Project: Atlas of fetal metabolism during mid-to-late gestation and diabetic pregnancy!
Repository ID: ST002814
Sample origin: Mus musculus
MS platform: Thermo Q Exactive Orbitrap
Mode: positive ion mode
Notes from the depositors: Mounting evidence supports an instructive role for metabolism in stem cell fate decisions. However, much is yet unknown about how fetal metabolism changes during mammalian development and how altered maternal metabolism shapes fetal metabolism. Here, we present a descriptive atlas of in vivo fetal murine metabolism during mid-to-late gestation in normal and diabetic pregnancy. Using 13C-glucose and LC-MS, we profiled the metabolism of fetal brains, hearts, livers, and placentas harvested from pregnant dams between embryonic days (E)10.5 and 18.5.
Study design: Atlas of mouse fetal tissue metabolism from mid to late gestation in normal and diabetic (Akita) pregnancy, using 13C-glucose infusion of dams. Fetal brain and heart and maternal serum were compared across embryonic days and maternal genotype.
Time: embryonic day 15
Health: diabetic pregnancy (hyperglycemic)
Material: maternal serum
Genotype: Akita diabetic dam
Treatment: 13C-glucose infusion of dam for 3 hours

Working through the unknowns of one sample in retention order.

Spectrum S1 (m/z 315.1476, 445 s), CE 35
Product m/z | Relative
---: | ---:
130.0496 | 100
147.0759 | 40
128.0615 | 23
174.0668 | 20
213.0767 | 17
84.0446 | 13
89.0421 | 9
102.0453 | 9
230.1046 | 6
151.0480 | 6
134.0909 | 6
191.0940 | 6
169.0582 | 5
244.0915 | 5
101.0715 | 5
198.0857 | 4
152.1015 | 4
Ranked ion formulas (unconfirmed): C13H23N4O3S+ 0.11. Small ions: 147.0759 C5H11N2O3+, 130.0496 C5H8NO3+, 84.0446 C4H6NO+.

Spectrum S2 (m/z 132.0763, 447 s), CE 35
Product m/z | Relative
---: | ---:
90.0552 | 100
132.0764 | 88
[M+H]+ of C4H9N3O2, probably Creatine, CN(CC(=O)O)C(=N)N. Confidence 0.85.
Candidates for C4H9N3O2 [M+H]+, with the chance of each: 0.85 Creatine, CN(CC(=O)O)C(=N)N; 0.15 something else
Fragment ions: 90.0552: C3H8NO2+; 132.0764: C4H10N3O2+ (precursor)

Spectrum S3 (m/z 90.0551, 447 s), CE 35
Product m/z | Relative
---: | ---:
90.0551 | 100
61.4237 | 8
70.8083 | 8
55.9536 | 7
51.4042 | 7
The ion is C3H8NO2+. Possibly formed in the source.

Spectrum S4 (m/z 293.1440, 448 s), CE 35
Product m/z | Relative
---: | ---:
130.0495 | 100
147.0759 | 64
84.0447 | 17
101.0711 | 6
Possibly a dimer of the ion at 147.0759. Small ions: 147.0759 C5H11N2O3+, 130.0495 C5H8NO3+, 101.0711 C4H9N2O+, 84.0447 C4H6NO+.

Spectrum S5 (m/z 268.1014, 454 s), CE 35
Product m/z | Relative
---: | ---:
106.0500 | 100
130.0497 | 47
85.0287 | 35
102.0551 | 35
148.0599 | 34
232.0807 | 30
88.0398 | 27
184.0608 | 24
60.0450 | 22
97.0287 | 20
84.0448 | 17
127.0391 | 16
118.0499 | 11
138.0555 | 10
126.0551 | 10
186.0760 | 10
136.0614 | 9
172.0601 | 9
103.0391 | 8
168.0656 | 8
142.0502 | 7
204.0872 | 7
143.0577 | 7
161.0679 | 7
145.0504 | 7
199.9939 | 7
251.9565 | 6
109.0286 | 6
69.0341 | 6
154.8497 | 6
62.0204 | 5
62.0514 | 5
[M+H]+ of C9H17NO8; best candidate, uncertain: O=C(O)C(CO)NC1OC(CO)C(O)C(O)C1O. Confidence 0.60.
Candidates for C9H17NO8 [M+H]+, with the chance of each: 0.60 O=C(O)C(CO)NC1OC(CO)C(O)C(O)C1O; 0.06 O-(alpha-mannosyl)-serine, NC(COC1OC(CO)C(O)C(O)C1O)C(=O)O; 0.03 N-(1-Deoxy-1-fructosyl)serine, O=C(O)C(CO)NCC1(O)OC(CO)C(O)C1O; 0.31 something else
Fragment ions: 60.0450: C2H6NO+; 69.0341: C4H5O+; 84.0448: C4H6NO+; 85.0287: C4H5O2+; 88.0398: C3H6NO2+; 97.0287: C5H5O2+; 102.0551: C4H8NO2+; 103.0391: C4H7O3+; 106.0500: C3H8NO3+; 109.0286: C6H5O2+; 118.0499: C4H8NO3+; 126.0551: C6H8NO2+; 127.0391: C6H7O3+; 130.0497: C5H8NO3+; 138.0555: C7H8NO2+; 142.0502: C6H8NO3+; 145.0504: C6H9O4+; 148.0599: C5H10NO4+; 168.0656: C8H10NO3+; 172.0601: C7H10NO4+; 184.0608: C8H10NO4+; 186.0760: C8H12NO4+; 204.0872: C8H14NO5+; 232.0807: C9H14NO6+

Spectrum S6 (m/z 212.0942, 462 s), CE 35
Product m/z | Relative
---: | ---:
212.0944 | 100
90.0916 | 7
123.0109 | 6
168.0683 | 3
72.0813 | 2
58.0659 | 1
The ion is C7H18NO4S+. Confidence 1.00.
Candidates for C7H17NO4S [M+H]+, with the chance of each: 0.30 C[N+](C)(CCO)CCCS(=O)(=O)[O-]; 0.70 something else
Fragment ions: 58.0659: C3H8N+; 72.0813: C4H10N+; 90.0916: C4H12NO+; 123.0109: C3H7O3S+; 168.0683: C5H14NO3S+; 212.0944: C7H18NO4S+ (precursor)

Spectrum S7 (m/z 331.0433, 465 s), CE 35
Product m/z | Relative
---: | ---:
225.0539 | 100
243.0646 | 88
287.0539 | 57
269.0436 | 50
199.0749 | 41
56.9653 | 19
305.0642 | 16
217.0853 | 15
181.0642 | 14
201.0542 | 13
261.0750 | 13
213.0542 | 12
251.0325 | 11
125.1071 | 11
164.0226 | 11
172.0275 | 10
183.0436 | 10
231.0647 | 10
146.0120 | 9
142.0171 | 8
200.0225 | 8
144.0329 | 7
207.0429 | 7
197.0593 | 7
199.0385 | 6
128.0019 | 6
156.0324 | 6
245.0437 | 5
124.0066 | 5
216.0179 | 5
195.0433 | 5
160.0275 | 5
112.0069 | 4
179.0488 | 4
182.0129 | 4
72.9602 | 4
Ranked ion formulas (unconfirmed): C10H12N4O7P+ 0.09. Precursor loses CO2 to 287.0539. Small ions: 125.1071 C7H13N2+.

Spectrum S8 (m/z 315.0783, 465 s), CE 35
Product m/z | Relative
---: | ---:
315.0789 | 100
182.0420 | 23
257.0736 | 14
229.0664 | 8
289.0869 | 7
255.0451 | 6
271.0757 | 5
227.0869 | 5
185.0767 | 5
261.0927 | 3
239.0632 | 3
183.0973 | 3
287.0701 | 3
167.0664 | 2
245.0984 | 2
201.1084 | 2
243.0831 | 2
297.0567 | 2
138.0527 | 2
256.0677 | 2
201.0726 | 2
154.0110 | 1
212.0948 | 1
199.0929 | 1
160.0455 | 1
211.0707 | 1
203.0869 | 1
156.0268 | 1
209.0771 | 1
[M+Na]+ of C10H16N2O8, probably EDTA, O=C(O)CN(CCN(CC(=O)O)CC(=O)O)CC(=O)O. Confidence 0.86.
Candidates for C10H16N2O8 [M+Na]+, with the chance of each: 0.86 EDTA, O=C(O)CN(CCN(CC(=O)O)CC(=O)O)CC(=O)O; 0.14 something else
Fragment ions: 138.0527: C5H9NNaO2+; 154.0110: C4H5NNaO4+; 156.0268: C4H7NNaO4+; 167.0664: C4H11N2O5+; 182.0420: C6H9NNaO4+; 185.0767: C4H13N2O6+; 211.0707: C9H11N2O4+; 227.0869: C6H15N2O7+; 229.0664: C5H13N2O8+; 239.0632: C8H12N2NaO5+; 257.0736: C8H14N2NaO6+; 315.0789: C10H16N2NaO8+ (precursor)

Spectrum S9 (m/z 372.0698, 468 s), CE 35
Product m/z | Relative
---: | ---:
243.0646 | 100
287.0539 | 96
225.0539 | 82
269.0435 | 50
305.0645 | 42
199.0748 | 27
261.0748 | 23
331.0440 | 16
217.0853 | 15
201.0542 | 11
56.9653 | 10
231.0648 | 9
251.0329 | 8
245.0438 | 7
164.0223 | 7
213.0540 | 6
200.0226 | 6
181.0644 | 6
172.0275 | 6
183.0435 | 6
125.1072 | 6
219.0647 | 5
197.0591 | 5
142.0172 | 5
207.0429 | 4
Reads as calcium adduct ion (CaC12H18N3O8+). Confidence 0.75.

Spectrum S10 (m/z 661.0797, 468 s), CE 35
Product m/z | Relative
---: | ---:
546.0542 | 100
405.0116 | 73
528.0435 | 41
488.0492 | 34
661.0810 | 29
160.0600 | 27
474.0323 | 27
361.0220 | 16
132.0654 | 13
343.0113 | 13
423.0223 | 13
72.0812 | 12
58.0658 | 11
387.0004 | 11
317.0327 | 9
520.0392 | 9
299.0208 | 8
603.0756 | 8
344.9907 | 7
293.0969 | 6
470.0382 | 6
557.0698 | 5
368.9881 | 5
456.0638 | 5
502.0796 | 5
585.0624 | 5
Small ions: 132.0654 C5H10NO3+, 72.0812 C4H10N+, 58.0658 C3H8N+.

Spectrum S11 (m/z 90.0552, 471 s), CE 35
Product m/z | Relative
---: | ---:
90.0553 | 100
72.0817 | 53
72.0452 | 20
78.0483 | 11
The ion is C3H8NO2+. A better scan would help confirm this.

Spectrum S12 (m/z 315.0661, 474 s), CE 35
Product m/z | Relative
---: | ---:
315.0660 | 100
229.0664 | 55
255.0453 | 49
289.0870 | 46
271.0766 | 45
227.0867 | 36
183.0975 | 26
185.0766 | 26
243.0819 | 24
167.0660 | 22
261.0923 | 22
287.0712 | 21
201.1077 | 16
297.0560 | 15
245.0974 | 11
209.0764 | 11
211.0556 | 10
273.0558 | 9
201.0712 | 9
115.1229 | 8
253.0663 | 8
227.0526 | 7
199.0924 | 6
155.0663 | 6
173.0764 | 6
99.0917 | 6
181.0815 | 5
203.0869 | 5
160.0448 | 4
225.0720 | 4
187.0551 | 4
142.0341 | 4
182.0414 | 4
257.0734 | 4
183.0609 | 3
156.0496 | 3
Precursor loses CO to 287.0712, CO2 to 271.0766, C2H4O2 to 255.0453, C3H2O3 to 229.0664. Small ions: 99.0917 C5H11N2+.

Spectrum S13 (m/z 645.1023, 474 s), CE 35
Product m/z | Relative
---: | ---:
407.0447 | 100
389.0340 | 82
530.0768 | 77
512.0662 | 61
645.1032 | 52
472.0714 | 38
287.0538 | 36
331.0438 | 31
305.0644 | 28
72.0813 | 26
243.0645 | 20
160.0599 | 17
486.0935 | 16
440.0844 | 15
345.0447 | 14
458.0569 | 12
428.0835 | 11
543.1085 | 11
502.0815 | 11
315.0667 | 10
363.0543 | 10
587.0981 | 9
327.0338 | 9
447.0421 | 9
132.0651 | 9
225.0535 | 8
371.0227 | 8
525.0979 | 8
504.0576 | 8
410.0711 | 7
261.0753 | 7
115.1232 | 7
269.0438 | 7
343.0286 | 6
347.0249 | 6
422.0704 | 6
Small ions: 132.0651 C5H10NO3+, 115.1232 C6H15N2+, 72.0813 C4H10N+.

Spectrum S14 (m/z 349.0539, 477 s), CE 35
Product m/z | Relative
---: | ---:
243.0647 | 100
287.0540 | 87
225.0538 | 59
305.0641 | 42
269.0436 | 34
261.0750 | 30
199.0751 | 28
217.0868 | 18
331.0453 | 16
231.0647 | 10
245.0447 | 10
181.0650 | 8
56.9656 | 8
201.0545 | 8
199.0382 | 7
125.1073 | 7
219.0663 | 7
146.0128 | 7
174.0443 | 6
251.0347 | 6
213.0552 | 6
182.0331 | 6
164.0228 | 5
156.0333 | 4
Ranked ion formulas (unconfirmed): C16H13O9+ 0.89. Under C16H13O9+: main product ions: 331.0453 C16H11O8+, 305.0641 C15H13O7+, 287.0540 C15H11O6+, 269.0436 C15H9O5+, 261.0750 C14H13O5+, 245.0447 C13H9O5+, 243.0647 C14H11O4+, 231.0647 C13H11O4+, 225.0538 C14H9O3+, 219.0663 C12H11O4+, 217.0868 C13H13O3+, 213.0552 C13H9O3+, 201.0545 C12H9O3+, 199.0751 C13H11O2+, 199.0382 C12H7O3+, 181.0650 C13H9O+. Precursor loses H2O to 331.0453, CO2 to 305.0641.

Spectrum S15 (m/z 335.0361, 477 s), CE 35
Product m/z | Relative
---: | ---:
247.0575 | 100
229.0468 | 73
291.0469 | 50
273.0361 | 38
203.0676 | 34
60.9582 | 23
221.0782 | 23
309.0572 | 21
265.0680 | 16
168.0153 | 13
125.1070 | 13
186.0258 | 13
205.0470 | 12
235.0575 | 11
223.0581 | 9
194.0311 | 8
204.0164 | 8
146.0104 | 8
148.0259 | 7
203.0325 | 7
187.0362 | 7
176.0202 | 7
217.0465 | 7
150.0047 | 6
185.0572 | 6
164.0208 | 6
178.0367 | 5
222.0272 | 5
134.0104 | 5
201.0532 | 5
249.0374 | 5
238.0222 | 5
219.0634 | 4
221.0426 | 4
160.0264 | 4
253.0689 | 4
Precursor loses CO2 to 291.0469. Small ions: 125.1070 C7H13N2+.

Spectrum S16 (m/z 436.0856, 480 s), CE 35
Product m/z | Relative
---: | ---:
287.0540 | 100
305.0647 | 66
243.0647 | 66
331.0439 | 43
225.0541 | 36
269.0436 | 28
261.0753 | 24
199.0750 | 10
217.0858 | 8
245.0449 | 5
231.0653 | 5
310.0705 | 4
Ranked ion formulas (unconfirmed): C19H18NO11+ 0.72. If right, neutral C19H14O11, [M+NH4]+. Under C19H18NO11+: fragment formulas: 331.0439 C16H11O8+, 310.0705 C17H12NO5+, 305.0647 C15H13O7+, 287.0540 C15H11O6+, 269.0436 C15H9O5+, 261.0753 C14H13O5+, 245.0449 C13H9O5+, 243.0647 C14H11O4+, 231.0653 C13H11O4+, 225.0541 C14H9O3+, 217.0858 C13H13O3+, 199.0750 C13H11O2+.
